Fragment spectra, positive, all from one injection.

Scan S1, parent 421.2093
148.073	65	C7H11NNaO+
190.084	38
315.167	999	C16H24N2NaO3+ (C7H6O lost)
316.172	88
421.210	734	C23H30N2NaO4+ (precursor)
Annotation: C23H30N2NaO4+; most likely C23H30N2O4 as [M+Na]+. No structure assigned. Confidence 0.76. Retention time: 276 s.

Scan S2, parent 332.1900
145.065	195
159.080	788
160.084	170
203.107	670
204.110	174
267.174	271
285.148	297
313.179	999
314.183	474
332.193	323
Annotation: Probably not a sample metabolite as such: calcium adduct ion, CaC18H30NO2+. Confidence 0.54. Retention time: 277 s.

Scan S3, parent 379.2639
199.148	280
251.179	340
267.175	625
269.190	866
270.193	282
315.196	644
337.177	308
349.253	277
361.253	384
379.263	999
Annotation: Losses from the precursor: H2O to 361.253, CH2O to 349.253. No confident formula. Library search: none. Retention time: 277 s.

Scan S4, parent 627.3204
126.091	185	C7H12NO+
150.091	999	C9H12NO+
166.069	337	C9H12NS+
168.048	163	C8H10NOS+
168.102	195	C9H14NO2+
210.058	210	C10H12NO2S+
233.165	79	C14H21N2O+
275.175	765	C16H23N2O2+
293.185	298	C16H25N2O3+
335.144	246
Annotation: C33H47N4O6S+; most likely C33H46N4O6S as [M+H]+. No structure assigned. Confidence 0.81. Retention time: 278 s.

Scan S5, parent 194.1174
58.066	178	C3H8N+ (C8H8O2 lost)
71.952	200
107.049	32	C7H7O+ (C4H9NO lost)
111.968	67
112.978	74
129.979	44
130.989	108
135.044	643	C8H7O2+ (C3H9N lost)
147.117	31
194.117	999	C11H16NO2+ (precursor)
Annotation: C11H16NO2+; most likely C11H16NO2 as [M]+. No structure assigned. Confidence 0.81. Retention time: 281 s.
Ranked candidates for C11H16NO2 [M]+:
- (4-carboxyphenyl)methyl-trimethylazanium, C[N+](C)(C)Cc1ccc(C(=O)O)cc1, p=0.48
- (3-carboxyphenyl)methyl-trimethylazanium, C[N+](C)(C)Cc1cccc(C(=O)O)c1, p=0.03
- not listed, p=0.49

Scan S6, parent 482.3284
75.027	999	C3H7S+
92.053	275	C3H10NS+
145.101	23
159.117	44	C12H15+
161.133	25
337.253	46	C24H33O+ (C3H15NO3S lost)
411.291	42	C24H43O3S+ (C3H5NO lost)
428.298	69	C27H42NOS+ (3 H2O lost)
429.300	23
446.307	102	C27H44NO2S+ (2 H2O lost)
Annotation: [M+H]+ of C27H47NO4S; best candidate, uncertain: CSCCNC(=O)CCC(C)C1CCC2C3C(O)C(O)C4CC(O)CCC4(C)C3CCC12C. Likely class: Steroids and steroid derivatives. Confidence 0.57. Retention time: 282 s.
Ranked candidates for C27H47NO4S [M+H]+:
- CSCCNC(=O)CCC(C)C1CCC2C3C(O)C(O)C4CC(O)CCC4(C)C3CCC12C, p=0.57
- CSCCNC(=O)CCC(C)C1CCC2C3C(O)CC4CC(O)CCC4(C)C3CC(O)C12C, p=0.17
- not listed, p=0.26

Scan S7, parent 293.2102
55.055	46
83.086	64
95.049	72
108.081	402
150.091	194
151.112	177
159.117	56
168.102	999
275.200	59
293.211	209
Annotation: Composition C18H29O3+; not identified further. Much of the strong signal is not assigned to this ion. Retention time: 282 s.

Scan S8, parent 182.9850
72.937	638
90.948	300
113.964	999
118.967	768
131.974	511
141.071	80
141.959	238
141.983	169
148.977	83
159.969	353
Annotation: Likely inorganic or metal-containing ion. Confidence 0.80. Retention time: 283 s.

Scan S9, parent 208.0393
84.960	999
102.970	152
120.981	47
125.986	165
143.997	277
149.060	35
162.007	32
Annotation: Probably not a sample metabolite as such: calcium adduct ion, CaC7H10N3O2+. Confidence 0.80. Retention time: 286 s.

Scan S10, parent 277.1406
79.054	45	C6H7+ (C8H15NaO4 lost)
81.070	44	C6H9+ (C8H13NaO4 lost)
93.070	104	C7H9+ (C7H13NaO4 lost)
95.086	35	C7H11+ (C7H11NaO4 lost)
107.085	99	C8H11+ (C6H11NaO4 lost)
121.101	94	C9H13+ (C5H9NaO4 lost)
135.117	46	C10H15+ (C4H7NaO4 lost)
149.133	29	C11H17+ (C3H5NaO4 lost)
231.174	39
277.141	999	C14H22NaO4+ (precursor)
Annotation: C14H22NaO4+; most likely C14H22O4 as [M+Na]+. No structure assigned. A better scan would help confirm this. Confidence 0.84. Retention time: 288 s.

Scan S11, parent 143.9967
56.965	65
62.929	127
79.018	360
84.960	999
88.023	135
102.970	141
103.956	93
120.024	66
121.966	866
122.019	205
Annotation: Likely inorganic or metal-containing ion. A better scan would help confirm this. Confidence 0.78. Retention time: 288 s.

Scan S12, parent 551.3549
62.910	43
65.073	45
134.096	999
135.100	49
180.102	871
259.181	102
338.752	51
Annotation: Ion formula probably C29H52NaO8+. This ion alone may not settle the call. Much of the strong signal is not assigned to this ion. Retention time: 289 s.

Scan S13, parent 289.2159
90.977	999
107.049	676	C7H7O+ (C12H22O lost)
107.086	84	C8H11+ (C11H18O2 lost)
135.117	156	C10H15+ (C9H14O2 lost)
173.133	70	C13H17+ (C6H12O2 lost)
183.065	185
215.179	462	C16H23+ (C3H6O2 lost)
220.935	207
243.210	185	C18H27+ (CH2O2 lost)
289.216	405	C19H29O2+ (precursor)
Annotation: Composition C19H29O2+; not identified further. A better scan would help confirm this. Confidence 0.97. Retention time: 290 s.

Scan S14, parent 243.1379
59.986	170
95.086	209	C7H11+ (C9H8O2 lost)
163.076	259	C10H11O2+ (C6H8 lost)
189.102	194
215.108	794
215.144	999	C15H19O+ (CO lost)
225.091	224
243.138	517	C16H19O2+ (precursor)
Annotation: Composition C16H19O2+; not identified further. A better scan would help confirm this. Confidence 0.95. Retention time: 290 s.

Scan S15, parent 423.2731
81.070	153	C6H9+
93.070	330	C7H9+
95.085	307	C7H11+
107.086	150	C8H11+
130.065	521
135.117	142	C10H15+
145.101	165	C11H13+
168.102	165
341.247	321	C23H33O2+ (CH6O4 lost)
405.263	999	C24H37O5+ (H2O lost)
Annotation: C24H39O6+; most likely C24H38O6 as [M+H]+. No structure assigned. A better scan would help confirm this. Confidence 0.87. Retention time: 292 s.

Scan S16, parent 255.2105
109.101	238	C8H13+ (C11H14 lost)
131.086	71	C10H11+ (C9H16 lost)
139.076	64
149.133	67	C11H17+ (C8H10 lost)
159.117	148	C12H15+ (C7H12 lost)
195.138	591
199.149	163	C15H19+ (C4H8 lost)
232.929	142
250.939	66
255.211	999	C19H27+ (precursor)
Annotation: Composition C19H27+; not identified further. Confidence 0.96. Retention time: 293 s.

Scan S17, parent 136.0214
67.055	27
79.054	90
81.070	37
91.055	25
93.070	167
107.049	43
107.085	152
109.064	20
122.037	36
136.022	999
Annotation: No confident formula. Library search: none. Retention time: 293 s.

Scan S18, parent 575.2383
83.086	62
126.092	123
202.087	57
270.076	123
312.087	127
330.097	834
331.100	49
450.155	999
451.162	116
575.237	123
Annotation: By mass alone: 126.092 C7H12NO+, 83.086 C6H11+. Tentative formulas, best first: C32H35N2O8+ 0.19. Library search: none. Retention time: 298 s.

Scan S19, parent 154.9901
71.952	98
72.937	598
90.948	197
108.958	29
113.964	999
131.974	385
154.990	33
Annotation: Likely inorganic or metal-containing ion. Confidence 0.80. Retention time: 299 s.

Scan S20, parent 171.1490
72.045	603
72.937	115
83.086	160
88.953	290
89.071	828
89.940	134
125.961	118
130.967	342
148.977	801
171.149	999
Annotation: [M+H]+ of C9H18N2O; best candidate, uncertain: 3-Cyclohexyl-1,1-dimethylurea, CN(C)C(=O)NC1CCCCC1. Retention time: 300 s.

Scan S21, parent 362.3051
58.066	184	C3H8N+
91.054	531	C7H7+
270.243	268	C16H32NO2+ (C7H8 lost)
271.246	17
362.306	999	C23H40NO2+ (precursor)
Annotation: Likely C[N+](C)(CCCCCCCCCCCCCC(=O)O)Cc1ccccc1 or a close isomer (C23H40NO2, [M]+). Likely class: Benzene and substituted derivatives. Confidence 0.77. Retention time: 300 s.
Ranked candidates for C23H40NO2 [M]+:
- C[N+](C)(CCCCCCCCCCCCCC(=O)O)Cc1ccccc1, p=0.77
- not listed, p=0.23

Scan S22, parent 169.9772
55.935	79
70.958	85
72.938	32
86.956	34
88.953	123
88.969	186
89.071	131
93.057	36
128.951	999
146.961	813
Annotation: Likely inorganic or metal-containing ion. Confidence 0.80. Retention time: 300 s.

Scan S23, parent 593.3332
136.112	290	C9H14N+
140.068	48
168.067	33
180.102	999	C10H14NO2+
259.180	226	C16H23N2O+
299.175	212	C18H23N2O2+
300.181	41
301.155	101	C17H21N2O3+
347.160	265	C18H23N2O5+
424.259	36
Annotation: [M+H]+ of C33H44N4O6; best candidate, uncertain: Urobilinogen, CCC1=C(C)C(Cc2[nH]c(Cc3[nH]c(CC4NC(=O)C(C)=C4CC)c(C)c3CCC(=O)O)c(CCC(=O)O)c2C)NC1=O. Likely class: Tetrapyrroles and derivatives. Confidence 0.61. Retention time: 302 s.
Ranked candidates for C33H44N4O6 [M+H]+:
- Urobilinogen, CCC1=C(C)C(Cc2[nH]c(Cc3[nH]c(CC4NC(=O)C(C)=C4CC)c(C)c3CCC(=O)O)c(CCC(=O)O)c2C)NC1=O, p=0.61
- CCC1=C(C)C(Cc2[nH]c(Cc3[nH]c(CC4NC(=O)C(CC)=C4C)c(C)c3CCC(=O)O)c(CCC(=O)O)c2C)NC1=O, p=0.08
- not listed, p=0.31

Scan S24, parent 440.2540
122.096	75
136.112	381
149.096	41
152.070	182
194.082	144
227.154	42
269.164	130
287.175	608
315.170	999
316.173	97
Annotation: Tentative formulas, best first: C25H34N3O4+ 0.68. Top candidate: [M+H]+ of C25H33N3O4. Under C25H34N3O4+: fragments: 315.170 C18H23N2O3+, 287.175 C17H23N2O2+, 269.164 C17H21N2O+, 227.154 C15H19N2+, 194.082 C10H12NO3+, 152.070 C8H10NO2+, 149.096 C10H13O+, 136.112 C9H14N+, 122.096 C8H12N+. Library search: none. Retention time: 305 s.

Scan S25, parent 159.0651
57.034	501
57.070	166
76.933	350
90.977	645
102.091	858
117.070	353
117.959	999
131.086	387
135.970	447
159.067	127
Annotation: Ion formula probably C7H11O4+. The call may need more than this one scan. Retention time: 305 s.

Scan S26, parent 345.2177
146.060	231	C9H8NO+ (C11H21NO2 lost)
147.056	184	C8H7N2O+ (C12H22O2 lost)
161.072	55	C9H9N2O+ (C11H20O2 lost)
206.068	87
219.077	63	C11H11N2O3+ (C9H18 lost)
255.211	336	C19H27+ (CH2N2O3 lost)
273.220	67	C19H29O+ (CN2O2 lost)
284.201	261	C19H26NO+ (CH3NO2 lost)
285.196	999	C18H25N2O+ (C2H4O2 lost)
345.216	927	C20H29N2O3+ (precursor)
Annotation: C20H29N2O3+; most likely C20H28N2O3 as [M+H]+. No structure assigned. A better scan would help confirm this. Confidence 0.75. Retention time: 306 s.

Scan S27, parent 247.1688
81.070	192	C6H9+ (C10H14O2 lost)
105.070	307	C8H9+ (C8H14O2 lost)
119.086	206	C9H11+ (C7H12O2 lost)
124.087	360
133.101	149	C10H13+ (C6H10O2 lost)
145.101	166	C11H13+ (C5H10O2 lost)
147.117	312	C11H15+ (C5H8O2 lost)
187.148	338	C14H19+ (C2H4O2 lost)
211.149	196	C16H19+ (2 H2O lost)
247.169	999	C16H23O2+ (precursor)
Annotation: Composition C16H23O2+; not identified further. Confidence 1.00. Retention time: 306 s.

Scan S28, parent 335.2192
95.086	108	C7H11+
107.086	76	C8H11+
109.101	79	C8H13+
120.920	61
121.101	97	C9H13+
145.101	118	C11H13+ (C7H19NaO4 lost)
149.132	137	C11H17+ (C7H15NaO4 lost)
271.206	148
317.248	85
335.219	999	C18H32NaO4+ (precursor)
Annotation: Ion formula probably C18H32NaO4+. This ion alone may not settle the call. Confidence 0.84. Retention time: 307 s.

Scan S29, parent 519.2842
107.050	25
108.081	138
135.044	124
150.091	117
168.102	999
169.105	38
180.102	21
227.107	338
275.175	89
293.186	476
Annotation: By mass alone: 150.091 C9H12NO+, 108.081 C7H10N+. Tentative formulas, best first: C31H39N2O5+ 0.38. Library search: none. Retention time: 309 s.

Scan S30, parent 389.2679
95.085	321	C7H11+
97.065	299	C6H9O+
133.101	287	C10H13+
135.117	260	C10H15+
147.117	268	C11H15+
175.112	251	C12H15O+
335.237	362	C24H31O+ (3 H2O lost)
353.246	759	C24H33O2+ (2 H2O lost)
371.258	611	C24H35O3+ (H2O lost)
389.269	999	C24H37O4+ (precursor)
Annotation: [M+H]+ of C24H36O4; a weak lead is 7alpha-hydroxy-3-oxochol-4-en-24-oate, CC(CCC(=O)O)C1CCC2C3C(O)CC4=CC(=O)CCC4(C)C3CCC12C or something close to it. Likely class: Steroids and steroid derivatives. Confidence 0.56. Retention time: 311 s.
Ranked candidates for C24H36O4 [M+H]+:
- 7alpha-hydroxy-3-oxochol-4-en-24-oate, CC(CCC(=O)O)C1CCC2C3C(O)CC4=CC(=O)CCC4(C)C3CCC12C, p=0.50
- 6beta-Hydroxy-3-oxochol-4-en-24-oic Acid, CC(CCC(=O)O)C1CCC2C3CC(O)C4=CC(=O)CCC4(C)C3CCC12C, p=0.15
- CC(CCC(=O)O)C1CCC2C3CCC4=CC(=O)CCC4(C)C3(O)CCC12C, p=0.06
- not listed, p=0.29

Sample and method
Sample origin: Rattus norvegicus
Mass spectrometer: Q Exactive
Preparation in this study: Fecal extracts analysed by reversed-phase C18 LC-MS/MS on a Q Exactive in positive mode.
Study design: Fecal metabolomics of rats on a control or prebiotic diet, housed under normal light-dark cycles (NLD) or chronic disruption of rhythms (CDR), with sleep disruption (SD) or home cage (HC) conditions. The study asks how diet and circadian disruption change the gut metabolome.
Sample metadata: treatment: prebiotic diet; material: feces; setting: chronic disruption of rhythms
Dataset: ONR Primary - Rat - fecal
Accession: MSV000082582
